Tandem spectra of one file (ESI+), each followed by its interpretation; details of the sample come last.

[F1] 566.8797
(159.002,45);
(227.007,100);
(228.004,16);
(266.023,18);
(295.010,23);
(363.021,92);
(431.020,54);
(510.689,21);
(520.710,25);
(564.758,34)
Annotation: Reads as inorganic or metal-containing ion. This scan alone may not settle the call. It comes off at 12.4 min.

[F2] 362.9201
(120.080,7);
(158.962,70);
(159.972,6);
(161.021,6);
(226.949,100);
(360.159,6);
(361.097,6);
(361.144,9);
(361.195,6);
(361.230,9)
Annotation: Reads as inorganic or metal-containing ion. It comes off at 11.6 min.

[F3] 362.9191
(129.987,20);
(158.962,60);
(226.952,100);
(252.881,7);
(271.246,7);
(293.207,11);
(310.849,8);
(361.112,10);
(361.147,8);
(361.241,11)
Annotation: Reads as inorganic or metal-containing ion. This scan alone may not settle the call. It comes off at 11.1 min.

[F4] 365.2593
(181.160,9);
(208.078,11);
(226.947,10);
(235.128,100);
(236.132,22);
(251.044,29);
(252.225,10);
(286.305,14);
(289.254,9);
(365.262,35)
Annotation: Assigned ions: 208.078 C14H10NO+, 181.160 C12H21O+. Best ion formula, uncertain: C24H33N2O+. Much of the strong signal is not assigned to this ion. It comes off at 7.4 min.

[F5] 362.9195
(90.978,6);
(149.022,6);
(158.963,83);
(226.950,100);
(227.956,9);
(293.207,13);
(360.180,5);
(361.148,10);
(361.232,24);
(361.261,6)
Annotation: Reads as inorganic or metal-containing ion. It comes off at 11.6 min.

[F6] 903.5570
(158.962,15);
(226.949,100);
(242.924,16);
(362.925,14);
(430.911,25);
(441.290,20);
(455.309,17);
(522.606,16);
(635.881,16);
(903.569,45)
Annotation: Best ion formula, uncertain: C55H75N4O7+. This scan alone may not settle the call. Much of the strong signal is not assigned to this ion. It comes off at 11.0 min.

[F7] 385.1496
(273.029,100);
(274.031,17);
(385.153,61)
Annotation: Likely 2-Ethylhexyl diphenyl phosphate, CCCCC(CC)COP(=O)(Oc1ccccc1)Oc1ccccc1 (C20H27O4P, [M+Na]+). It comes off at 7.5 min.
Candidates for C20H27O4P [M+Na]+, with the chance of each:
  2-Ethylhexyl diphenyl phosphate, CCCCC(CC)COP(=O)(Oc1ccccc1)Oc1ccccc1, p=80%
  not listed, p=20%

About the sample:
Sample origin: Cyanobacteria
MS platform: maXis
Preparation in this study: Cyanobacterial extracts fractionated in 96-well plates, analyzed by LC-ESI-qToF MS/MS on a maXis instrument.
Sample: method: LC-ESI-qToF MS/MS, maXis
Project: Cyanobacteria
Accession: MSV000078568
